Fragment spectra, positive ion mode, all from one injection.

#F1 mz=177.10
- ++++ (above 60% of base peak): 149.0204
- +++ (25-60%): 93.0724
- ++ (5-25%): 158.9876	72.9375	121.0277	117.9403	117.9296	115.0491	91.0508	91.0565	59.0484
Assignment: Likely inorganic or metal-containing ion. This scan alone may not settle the call. Retention 7.6 min.

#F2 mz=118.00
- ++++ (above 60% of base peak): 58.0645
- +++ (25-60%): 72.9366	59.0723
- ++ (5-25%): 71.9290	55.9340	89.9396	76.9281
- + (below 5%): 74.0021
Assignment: Likely inorganic or metal-containing ion. Retention 7.6 min.

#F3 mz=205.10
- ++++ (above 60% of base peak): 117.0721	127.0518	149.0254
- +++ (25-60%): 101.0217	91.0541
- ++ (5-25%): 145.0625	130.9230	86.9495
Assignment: Likely inorganic or metal-containing ion. This scan alone may not settle the call. Retention 7.6 min.

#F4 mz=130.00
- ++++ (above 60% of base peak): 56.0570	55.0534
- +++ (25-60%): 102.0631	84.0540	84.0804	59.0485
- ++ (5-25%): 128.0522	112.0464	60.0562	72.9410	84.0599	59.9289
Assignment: Likely inorganic or metal-containing ion. This scan alone may not settle the call. Retention 7.6 min.

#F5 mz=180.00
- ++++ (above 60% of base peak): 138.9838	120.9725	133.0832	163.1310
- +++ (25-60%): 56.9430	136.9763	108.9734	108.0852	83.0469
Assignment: Likely inorganic or metal-containing ion. This scan alone may not settle the call. Retention 7.6 min.

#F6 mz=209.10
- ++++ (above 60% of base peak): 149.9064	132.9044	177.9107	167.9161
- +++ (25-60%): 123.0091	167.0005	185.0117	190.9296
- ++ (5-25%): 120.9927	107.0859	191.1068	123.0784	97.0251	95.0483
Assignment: Likely inorganic or metal-containing ion. Retention 7.6 min.

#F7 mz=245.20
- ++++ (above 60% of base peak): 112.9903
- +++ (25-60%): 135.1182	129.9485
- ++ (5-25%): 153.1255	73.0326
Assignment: Likely inorganic or metal-containing ion. This scan alone may not settle the call. Retention 7.6 min.

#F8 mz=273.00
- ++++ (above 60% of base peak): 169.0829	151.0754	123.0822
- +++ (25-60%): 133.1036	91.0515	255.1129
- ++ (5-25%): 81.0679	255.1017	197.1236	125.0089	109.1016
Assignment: No formula scored well. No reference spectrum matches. Retention 7.6 min.

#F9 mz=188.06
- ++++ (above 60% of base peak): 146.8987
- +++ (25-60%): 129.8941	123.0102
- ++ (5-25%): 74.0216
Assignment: Likely inorganic or metal-containing ion. This scan alone may not settle the call. Retention 7.6 min.

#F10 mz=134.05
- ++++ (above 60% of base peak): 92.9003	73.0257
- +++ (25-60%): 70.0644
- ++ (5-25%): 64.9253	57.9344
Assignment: Likely inorganic or metal-containing ion. This scan alone may not settle the call. Retention 7.6 min.

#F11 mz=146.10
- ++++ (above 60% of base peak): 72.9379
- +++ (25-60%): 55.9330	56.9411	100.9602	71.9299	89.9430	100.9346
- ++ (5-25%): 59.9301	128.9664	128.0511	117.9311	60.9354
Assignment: Likely inorganic or metal-containing ion. This scan alone may not settle the call. Retention 7.6 min.

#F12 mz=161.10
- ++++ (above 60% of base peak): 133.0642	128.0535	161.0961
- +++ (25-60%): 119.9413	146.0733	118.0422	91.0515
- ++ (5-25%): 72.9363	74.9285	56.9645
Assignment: Likely inorganic or metal-containing ion. This scan alone may not settle the call. Retention 7.6 min.

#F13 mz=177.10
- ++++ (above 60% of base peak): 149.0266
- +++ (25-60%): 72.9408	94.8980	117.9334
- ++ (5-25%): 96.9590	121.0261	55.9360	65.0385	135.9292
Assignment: Likely inorganic or metal-containing ion. This scan alone may not settle the call. Retention 7.6 min.

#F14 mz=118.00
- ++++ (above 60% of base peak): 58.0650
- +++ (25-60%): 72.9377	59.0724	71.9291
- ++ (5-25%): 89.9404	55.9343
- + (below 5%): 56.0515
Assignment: Likely inorganic or metal-containing ion. Retention 7.6 min.

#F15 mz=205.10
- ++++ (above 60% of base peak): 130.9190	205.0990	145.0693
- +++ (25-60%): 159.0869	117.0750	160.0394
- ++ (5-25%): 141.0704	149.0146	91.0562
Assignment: Likely inorganic or metal-containing ion. This scan alone may not settle the call. Retention 7.6 min.

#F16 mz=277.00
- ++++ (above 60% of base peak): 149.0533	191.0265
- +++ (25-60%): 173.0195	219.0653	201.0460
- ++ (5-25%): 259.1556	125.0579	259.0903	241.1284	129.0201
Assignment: Likely inorganic or metal-containing ion. This scan alone may not settle the call. Retention 7.6 min.

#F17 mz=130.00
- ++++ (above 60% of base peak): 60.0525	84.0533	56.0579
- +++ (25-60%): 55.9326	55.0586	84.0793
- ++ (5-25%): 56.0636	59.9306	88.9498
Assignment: Likely inorganic or metal-containing ion. This scan alone may not settle the call. Retention 7.6 min.

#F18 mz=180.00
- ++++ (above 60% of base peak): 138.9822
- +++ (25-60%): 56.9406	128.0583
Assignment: Likely inorganic or metal-containing ion. This scan alone may not settle the call. Retention 7.6 min.

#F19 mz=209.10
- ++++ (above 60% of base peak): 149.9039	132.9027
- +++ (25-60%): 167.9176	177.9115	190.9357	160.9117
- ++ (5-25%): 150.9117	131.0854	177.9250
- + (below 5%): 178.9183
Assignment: Likely inorganic or metal-containing ion. Retention 7.6 min.

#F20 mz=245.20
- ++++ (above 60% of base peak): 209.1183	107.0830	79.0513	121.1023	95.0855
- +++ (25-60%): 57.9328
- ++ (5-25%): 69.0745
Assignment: Likely inorganic or metal-containing ion. This scan alone may not settle the call. Retention 7.6 min.

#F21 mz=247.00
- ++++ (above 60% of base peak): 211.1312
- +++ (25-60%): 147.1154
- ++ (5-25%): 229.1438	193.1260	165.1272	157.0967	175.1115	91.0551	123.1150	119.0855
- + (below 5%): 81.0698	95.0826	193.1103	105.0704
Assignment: Likely inorganic or metal-containing ion. This scan alone may not settle the call. Retention 7.6 min.

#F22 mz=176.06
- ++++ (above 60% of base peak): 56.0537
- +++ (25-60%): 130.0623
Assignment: Likely inorganic or metal-containing ion. This scan alone may not settle the call. Retention 7.6 min.

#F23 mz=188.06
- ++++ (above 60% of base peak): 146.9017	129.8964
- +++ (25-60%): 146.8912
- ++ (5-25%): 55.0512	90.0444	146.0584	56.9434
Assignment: Likely inorganic or metal-containing ion. Retention 7.6 min.

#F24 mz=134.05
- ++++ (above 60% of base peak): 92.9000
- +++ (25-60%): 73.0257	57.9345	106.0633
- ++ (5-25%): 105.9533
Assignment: Likely inorganic or metal-containing ion. This scan alone may not settle the call. Retention 7.7 min.

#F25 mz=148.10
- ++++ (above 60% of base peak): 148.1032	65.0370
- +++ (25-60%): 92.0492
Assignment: Likely inorganic or metal-containing ion. This scan alone may not settle the call. Retention 7.7 min.

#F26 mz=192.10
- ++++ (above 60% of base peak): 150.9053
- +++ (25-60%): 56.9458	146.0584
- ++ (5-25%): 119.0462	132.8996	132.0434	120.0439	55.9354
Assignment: Likely inorganic or metal-containing ion. This scan alone may not settle the call. Retention 7.7 min.

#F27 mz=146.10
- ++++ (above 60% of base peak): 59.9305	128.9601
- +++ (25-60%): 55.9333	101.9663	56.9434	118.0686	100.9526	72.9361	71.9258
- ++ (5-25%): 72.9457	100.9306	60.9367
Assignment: Likely inorganic or metal-containing ion. Retention 7.7 min.

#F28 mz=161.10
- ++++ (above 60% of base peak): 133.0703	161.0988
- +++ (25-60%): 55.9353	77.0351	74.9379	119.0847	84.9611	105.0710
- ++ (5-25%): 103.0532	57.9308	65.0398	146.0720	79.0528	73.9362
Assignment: Likely inorganic or metal-containing ion. This scan alone may not settle the call. Retention 7.7 min.

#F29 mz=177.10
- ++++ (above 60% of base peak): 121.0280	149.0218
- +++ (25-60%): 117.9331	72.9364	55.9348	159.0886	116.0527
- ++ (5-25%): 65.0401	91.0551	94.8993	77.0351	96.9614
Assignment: Likely inorganic or metal-containing ion. This scan alone may not settle the call. Retention 7.7 min.

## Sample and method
Sample origin: Mus musculus
Instrument: ABI Sciex 5600 TripleTOF
Preparation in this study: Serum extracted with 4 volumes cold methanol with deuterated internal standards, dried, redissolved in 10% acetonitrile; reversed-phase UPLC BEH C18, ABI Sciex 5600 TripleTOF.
Genotype: wild type
Treatment: none (chow diet)
Material: serum
This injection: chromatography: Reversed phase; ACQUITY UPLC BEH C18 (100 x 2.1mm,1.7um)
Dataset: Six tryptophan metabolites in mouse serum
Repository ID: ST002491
